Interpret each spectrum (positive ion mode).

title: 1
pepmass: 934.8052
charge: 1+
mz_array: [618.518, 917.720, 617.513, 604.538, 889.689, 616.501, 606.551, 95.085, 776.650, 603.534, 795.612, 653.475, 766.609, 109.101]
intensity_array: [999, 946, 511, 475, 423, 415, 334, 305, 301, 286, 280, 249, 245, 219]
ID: Ion formula probably C57H108NO8+. Retention 614 s. Collision energy 35.
Fragment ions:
  776.650 = C48H88O7+•
  618.518 = C39H70O5+•
  617.513 = C39H69O5+
  603.534 = C39H71O4+
  109.101 = C8H13+
  95.085 = C7H11+

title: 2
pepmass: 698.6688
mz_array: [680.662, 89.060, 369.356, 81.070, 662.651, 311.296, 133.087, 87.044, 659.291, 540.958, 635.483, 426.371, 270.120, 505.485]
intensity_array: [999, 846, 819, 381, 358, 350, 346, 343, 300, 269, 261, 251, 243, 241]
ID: Ion formula probably C43H88NO5+. A better scan would help confirm this. Retention 614 s. Collision energy 35.

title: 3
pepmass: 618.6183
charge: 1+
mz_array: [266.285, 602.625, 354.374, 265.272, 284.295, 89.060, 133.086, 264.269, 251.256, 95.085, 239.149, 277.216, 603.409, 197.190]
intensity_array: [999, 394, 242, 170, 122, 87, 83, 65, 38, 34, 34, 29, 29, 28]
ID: Ion formula probably C41H80NO2+. Estimated probability 0.59. Retention 615 s. Collision energy 35.
Fragment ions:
  354.374 = C23H48NO+
  284.295 = C18H38NO+
  266.285 = C18H36N+
  264.269 = C18H34N+

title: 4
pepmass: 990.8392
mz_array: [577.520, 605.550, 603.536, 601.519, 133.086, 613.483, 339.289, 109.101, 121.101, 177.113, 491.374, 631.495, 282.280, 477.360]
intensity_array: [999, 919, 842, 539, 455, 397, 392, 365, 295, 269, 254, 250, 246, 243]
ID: By mass alone: 109.101 C8H13+. Retention 615 s. Collision energy 35.

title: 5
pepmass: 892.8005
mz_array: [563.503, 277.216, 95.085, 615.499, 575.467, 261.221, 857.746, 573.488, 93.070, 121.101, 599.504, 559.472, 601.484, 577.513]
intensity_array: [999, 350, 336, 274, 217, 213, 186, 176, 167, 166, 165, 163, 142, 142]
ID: C55H106NO7+; most likely C55H102O7 as [M+NH4]+. No structure assigned. Estimated probability 0.80. The spectrum may be mixed. Retention 616 s. Collision energy 35.
Fragment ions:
  563.503 = C36H67O4+
  277.216 = C18H29O2+
  261.221 = C18H29O+
  95.085 = C7H11+
  93.070 = C7H9+

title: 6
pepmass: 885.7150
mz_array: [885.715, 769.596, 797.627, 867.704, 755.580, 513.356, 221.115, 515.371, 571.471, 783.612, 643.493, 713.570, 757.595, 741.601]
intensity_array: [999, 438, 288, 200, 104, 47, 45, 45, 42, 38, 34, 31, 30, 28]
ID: Ion formula probably C53H98NaO8+. Retention 616 s. Collision energy 35.
Fragment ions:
  885.715 = C53H98NaO8+ (precursor)
  867.704 = C53H96NaO7+ (H2O lost)
  797.627 = C48H86NaO7+ (C5H12O lost)
  783.612 = C47H84NaO7+
  769.596 = C46H82NaO7+
  757.595 = C45H82NaO7+
  755.580 = C45H80NaO7+
  741.601 = C45H82NaO6+
  713.570 = C43H78NaO6+
  643.493 = C38H68NaO6+
  515.371 = C30H52NaO5+
  513.356 = C30H50NaO5+
  221.115 = C11H18NaO3+

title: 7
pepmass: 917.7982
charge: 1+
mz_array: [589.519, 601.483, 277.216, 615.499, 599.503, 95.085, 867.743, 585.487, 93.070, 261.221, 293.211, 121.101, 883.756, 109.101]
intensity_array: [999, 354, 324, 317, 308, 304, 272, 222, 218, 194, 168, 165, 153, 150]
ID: Ion formula probably C57H106NO7+. Retention 617 s. Collision energy 35.

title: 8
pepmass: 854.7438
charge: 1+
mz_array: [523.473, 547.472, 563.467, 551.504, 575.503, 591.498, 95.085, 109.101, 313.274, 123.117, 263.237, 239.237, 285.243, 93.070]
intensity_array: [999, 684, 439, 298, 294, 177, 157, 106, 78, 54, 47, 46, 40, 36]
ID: Ion formula probably C51H100NO8+. Another ion of the same compound would help confirm this. Retention 617 s. Collision energy 35.

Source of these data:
Source: Homo sapiens
Mass spectrometer: Obitrap ID-X Tribrid
Material: tibial bone
Decomposition stage: Fresh
Clinical group: deceased body donor
Time: 2-10 days (fresh, pre-placement)
Method: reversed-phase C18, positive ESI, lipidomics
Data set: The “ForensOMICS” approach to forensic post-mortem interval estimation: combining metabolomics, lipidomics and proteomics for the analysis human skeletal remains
